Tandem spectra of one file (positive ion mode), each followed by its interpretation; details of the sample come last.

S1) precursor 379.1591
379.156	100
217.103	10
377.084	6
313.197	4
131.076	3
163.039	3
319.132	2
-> Ion formula probably C14H28NaO10+. This scan alone may not settle the call. RT 0.6 min.

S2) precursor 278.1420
278.141	100	C15H20NO4+ (precursor)
151.041	52
110.095	28	C7H12N+ (loss of C8H8O4)
91.052	20
93.067	15
94.071	5
152.045	4
111.096	2
123.043	2
-> [M+H]+ of C15H19NO4; best candidate, uncertain: Convolidine, COc1cc(C(=O)OC2CC3CCC(C2)N3)ccc1O. Estimated probability 0.59. RT 1.8 min.
Ranked candidates for C15H19NO4 [M+H]+: 59% Convolidine, COc1cc(C(=O)OC2CC3CCC(C2)N3)ccc1O | 41% not listed

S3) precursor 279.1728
120.080	100	C8H10N+ (loss of C7H13NO3)
103.056	22	C8H7+ (loss of C7H16N2O3)
121.091	12
124.041	10	C6H6NO2+ (loss of C9H17NO)
123.115	8
145.049	8
128.101	7
126.046	6
107.040	6
122.082	4
-> [M+H]+ of C15H22N2O3; probably H-Phe-Leu-OH, CC(C)CC(NC(=O)C(N)Cc1ccccc1)C(=O)O or a near isomer. Estimated probability 0.72. RT 2.1 min.
Ranked candidates for C15H22N2O3 [M+H]+: 22% H-Phe-Leu-OH, CC(C)CC(NC(=O)C(N)Cc1ccccc1)C(=O)O | 78% not listed

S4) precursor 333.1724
291.147	100	C14H19N4O3+ (loss of CH2N2)
259.121	57	C13H15N4O2+ (loss of C2H6N2O)
284.117	34	C14H14N5O2+ (loss of CH7NO)
245.092	28	C13H13N2O3+ (loss of C2H8N4)
302.125	23	C14H16N5O3+ (loss of CH5N)
292.149	14
260.121	11
333.168	9	C15H21N6O3+ (precursor)
151.061	7	C6H7N4O+ (loss of C9H14N2O2)
230.095	6	C12H12N3O2+ (loss of C3H9N3O)
293.151	5
303.126	5
232.110	4	C12H14N3O2+ (loss of C3H7N3O)
257.105	4	C13H13N4O2+ (loss of C2H8N2O)
-> Ion C15H21N6O3+, likely [M+H]+ of C15H20N6O3; structure open. Estimated probability 0.70. RT 2.2 min.

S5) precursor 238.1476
178.125	100
136.111	58	C9H14N+ (loss of C4H6O3)
148.076	43	C9H10NO+ (loss of C4H10O2)
109.066	23	C7H9O+ (loss of C6H11NO2)
179.126	21
238.148	19
150.126	13	C10H16N+ (loss of C3H4O3)
196.135	11	C11H18NO2+ (loss of C2H2O)
135.101	10	C6H15O3+ (loss of C7H5N)
94.061	9
121.091	8
162.096	8
149.082	7
163.098	7
-> Ion C13H20NO3+, likely [M+H]+ of C13H19NO3; structure open. Estimated probability 0.81. RT 3.9 min.

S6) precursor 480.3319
337.254	100	C24H33O+ (loss of C3H13NO5)
426.301	71	C27H40NO3+ (loss of 3 H2O)
319.243	47	C24H31+ (loss of C3H15NO6)
227.150	34
209.133	25	C16H17+
338.259	25
427.304	20
213.163	18	C16H21+
199.153	13
320.243	11	C16H34NO5+ (loss of C11H12O)
211.150	11	C16H19+
157.104	10
225.164	10	C17H21+
243.177	9	C17H23O+
-> [M+H]+ of C27H45NO6; probably Ala-CA, CC(NC(=O)CCC(C)C1CCC2C3C(O)CC4CC(O)CCC4(C)C3CC(O)C12C)C(=O)O or a near isomer. Estimated probability 0.90. RT 3.9 min.
Ranked candidates for C27H45NO6 [M+H]+: 21% Ala-CA, CC(NC(=O)CCC(C)C1CCC2C3C(O)CC4CC(O)CCC4(C)C3CC(O)C12C)C(=O)O | 9% CC(CCC(=O)NCCC(=O)O)C1CCC2C3C(O)CC4CC(O)CCC4(C)C3CC(O)C12C | 4% Cholylsarcosine, CC(CCC(=O)N(C)CC(=O)O)C1CCC2C3C(O)CC4CC(O)CCC4(C)C3CC(O)C12C | 66% not listed

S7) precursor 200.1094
109.052	100
200.112	20
108.043	17	C6H6NO+ (loss of C7H8)
106.066	16	C7H8N+ (loss of C6H6O)
107.071	16
110.059	8	C6H8NO+ (loss of C7H6)
185.082	7
155.078	4
167.073	4
165.074	3
-> Tentatively 3-(4-methylanilino)phenol, Cc1ccc(Nc2cccc(O)c2)cc1 or a related isomer (C13H13NO, [M+H]+). Estimated probability 0.51. RT 4.1 min.

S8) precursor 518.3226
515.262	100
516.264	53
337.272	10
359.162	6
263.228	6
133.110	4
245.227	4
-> Ion formula probably C26H49NO7P+. Much of the strong signal is not assigned to this ion. RT 4.8 min.

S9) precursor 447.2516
112.999	100	CH6O4P+
335.258	77	C21H35O3+ (loss of CH5O4P)
169.028	27
336.264	27
261.226	18
107.081	12
445.341	12
93.067	9
95.083	6
105.067	6
109.099	6
122.110	5
119.086	4	C9H11+
121.105	4
-> Ion C22H40O7P+, likely [M+H]+ of C22H39O7P; structure open. This scan alone may not settle the call. Estimated probability 0.91. RT 5.1 min.
Ranked candidates for C22H39O7P [M+H]+: 18% CCC=CCC=CCC=CCCCCCCCC(=O)OCC(O)COP(=O)(O)OC (in silico) | 82% not listed

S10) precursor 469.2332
469.230	100	C22H39NaO7P+ (precursor)
375.252	25	C21H36NaO4+ (loss of CH3O3P)
335.259	23
336.264	11
209.017	9
437.209	7	C21H35NaO6P+ (loss of CH4O)
376.257	5
105.064	5
357.237	5
451.237	4
-> Ion C22H39NaO7P+, likely [M+Na]+ of C22H39O7P; structure open. This ion alone may not settle the call. Estimated probability 0.84. RT 5.1 min.

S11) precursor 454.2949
313.274	100	C19H37O3+ (loss of C2H8NO4P)
314.275	17
282.281	13	C18H36NO+ (loss of C3H9O6P)
-> Probably LPE 16:0, C21H44NO7P, as [M+H]+. Estimated probability 0.84. RT 5.2 min.

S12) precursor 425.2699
313.276	100	C19H37O3+ (loss of CH5O4P)
112.999	51	CH6O4P+
314.277	26
169.028	15
257.249	5	C16H33O2+ (loss of C4H9O5P)
-> Tentatively CCCCCCCCCCCCCCCC(=O)OCC(O)COP(=O)(O)OC or a related isomer (C20H41O7P, [M+H]+). Estimated probability 0.60. RT 5.8 min.
Ranked candidates for C20H41O7P [M+H]+: 60% CCCCCCCCCCCCCCCC(=O)OCC(O)COP(=O)(O)OC | 5% CCCCCCCCCCCCCCCC(=O)OC(CO)COP(=O)(O)OC (in silico) | 35% not listed

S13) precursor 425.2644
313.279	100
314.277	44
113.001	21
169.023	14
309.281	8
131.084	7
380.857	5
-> Ion formula probably C20H42O7P+. This ion alone may not settle the call. Much of the strong signal is not assigned to this ion. RT 5.9 min.

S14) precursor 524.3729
184.075	100
524.372	62	C26H55NO7P+ (precursor)
104.106	36	C5H14NO+
125.000	19	C2H6O4P+
506.363	18	C26H53NO6P+ (loss of H2O)
341.309	14
507.365	14
185.078	7
166.059	5
342.316	5	C24H40N+ (loss of C2H15O7P)
258.108	4	C8H21NO6P+
447.293	3
-> Ion formula C26H55NO7P+; adduct and structure open. This scan alone may not settle the call. Estimated probability 0.92. RT 5.9 min.

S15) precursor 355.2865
95.082	100
263.239	53	C18H31O+ (loss of C3H8O3)
133.099	46	C10H13+
109.102	38	C8H13+
245.229	32	C18H29+ (loss of C3H10O4)
121.101	28	C9H13+
337.270	27
105.069	24	C8H9+
107.085	21	C8H11+
123.115	21	C9H15+
135.118	20	C10H15+
119.085	20	C9H11+
91.051	19
147.117	18	C11H15+
-> Ion formula C21H39O4+; adduct and structure open. Estimated probability 1.00. RT 6.3 min.

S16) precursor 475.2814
475.278	100	C22H45NaO7P+ (precursor)
341.304	56	C21H41O3+ (loss of CH4NaO4P)
342.315	17
381.304	11
443.250	10	C21H41NaO6P+ (loss of CH4O)
209.023	10
457.266	6	C22H43NaO6P+ (loss of H2O)
134.977	6
343.316	5
453.326	5
285.289	4
-> Ion C22H45NaO7P+, likely [M+Na]+ of C22H45O7P; structure open. Estimated probability 0.77. RT 6.6 min.
Ranked candidates for C22H45O7P [M+Na]+: 46% CCCCCCCCCCCCCCCCCC(=O)OCC(O)COP(=O)(O)OC | 3% CCCCCCCCCCCCCCCCCC(=O)OC(CO)COP(=O)(O)OC (in silico) | 51% not listed

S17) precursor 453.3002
341.308	100	C21H41O3+ (loss of CH5O4P)
113.000	51	CH6O4P+
342.310	28
169.027	15
343.316	4
-> Tentatively CCCCCCCCCCCCCCCCCC(=O)OCC(O)COP(=O)(O)OC or a related isomer (C22H45O7P, [M+H]+). Class: Glycerophospholipids. Estimated probability 0.66. RT 6.6 min.
Ranked candidates for C22H45O7P [M+H]+: 66% CCCCCCCCCCCCCCCCCC(=O)OCC(O)COP(=O)(O)OC | 3% CCCCCCCCCCCCCCCCCC(=O)OC(CO)COP(=O)(O)OC (in silico) | 31% not listed

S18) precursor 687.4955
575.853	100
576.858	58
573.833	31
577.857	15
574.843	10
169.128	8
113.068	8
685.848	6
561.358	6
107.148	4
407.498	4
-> Likely inorganic or metal-containing ion. Estimated probability 0.80. RT 7.2 min.

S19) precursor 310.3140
310.310	100	C20H40NO+ (precursor)
275.273	74	C20H35+ (loss of H2O + NH3)
100.073	51
97.064	50	C6H9O+
121.100	48	C9H13+ (loss of C11H27NO)
268.304	45
293.287	39	C20H37O+ (loss of NH3)
109.100	38	C8H13+
135.115	35	C10H15+ (loss of C10H25NO)
95.084	35	C7H11+
107.082	31
111.088	28
93.066	26
270.285	23
-> Ion formula probably C20H40NO+. This scan alone may not settle the call. Estimated probability 0.69. RT 7.4 min.

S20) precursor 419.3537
153.056	100	C8H9O3+
419.352	17	C27H47O3+ (precursor)
154.060	15
125.059	7	C7H9O2+
141.055	6	C7H9O3+
-> Ion C27H47O3+, likely [M+H]+ of C27H46O3; structure open. This scan alone may not settle the call. Estimated probability 0.81. RT 8.6 min.
Ranked candidates for C27H46O3 [M+H]+: 7% CCCCCCCCCCCCCCCCCCCCC1=CC(=O)C=C(OC)C1=O (in silico) | 3% COc1c(O)cc(O)cc1CCC(C)CCCC(C)CCCC(C)CCC=C(C)C | 90% not listed

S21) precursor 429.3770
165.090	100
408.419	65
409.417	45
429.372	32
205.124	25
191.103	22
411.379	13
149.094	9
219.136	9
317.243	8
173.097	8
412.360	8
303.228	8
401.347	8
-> Ion formula C29H49O2+; adduct and structure open. This scan alone may not settle the call. RT 8.6 min.

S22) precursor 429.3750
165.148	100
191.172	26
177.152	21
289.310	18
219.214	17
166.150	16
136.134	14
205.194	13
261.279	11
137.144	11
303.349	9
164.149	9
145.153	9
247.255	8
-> Ion formula probably C29H49O2+. This scan alone may not settle the call. Much of the strong signal is not assigned to this ion. RT 9.0 min.

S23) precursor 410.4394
410.439	100	C27H56NO+ (precursor)
340.359	18	C22H46NO+ (loss of C5H10)
341.365	6
342.364	1
-> Ion C27H56NO+, likely [M+H]+ of C27H55NO; structure open. Estimated probability 0.89. RT 9.3 min.
Ranked candidates for C27H55NO [M+H]+: 14% N-[(2R)-2-methylbutyl]docosanamide, CCCCCCCCCCCCCCCCCCCCCC(=O)NCC(C)CC | 8% N-pentyldocosanamide, CCCCCCCCCCCCCCCCCCCCCC(=O)NCCCCC | 4% CCCCCCCCCCCCCCCCCCCCCC(=O)NCCC(C)C (in silico) | 74% not listed

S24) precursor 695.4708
575.507	100	C35H68NaO4+ (loss of C2HO4P)
576.508	51
597.485	51	C37H66NaO4+ (loss of H3PO4)
598.493	25
595.465	21
599.499	18	C37H68NaO4+ (loss of HO4P)
433.231	17
263.235	16
577.513	16
120.967	13	C2H2O4P+
573.468	12
552.401	10
109.102	9	C8H13+
245.238	9
-> Ion C37H69NaO8P+, likely [M+Na]+ of C37H69O8P; structure open. Class: Glycerophospholipids. Estimated probability 0.93. RT 10.7 min.

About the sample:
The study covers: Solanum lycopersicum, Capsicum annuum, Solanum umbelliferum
Acquired on: micrOTOF-Q II
Preparation in this study: Tissue extracted in 2:2:1 ethyl acetate:methanol:water with bead beating, dried, resuspended in 9:1 methanol:water; Agilent 1290 UHPLC, C18 Kinetex column, Bruker QTOF ESI positive, DDA.
Material: yellow leaf
Extract: ethyl acetate:methanol:water 2:2:1
Title: 3D Nightshades MTQ
Tags: Plant, Metabolomics, Untargeted Metabolomics, GNPS, Nightshade
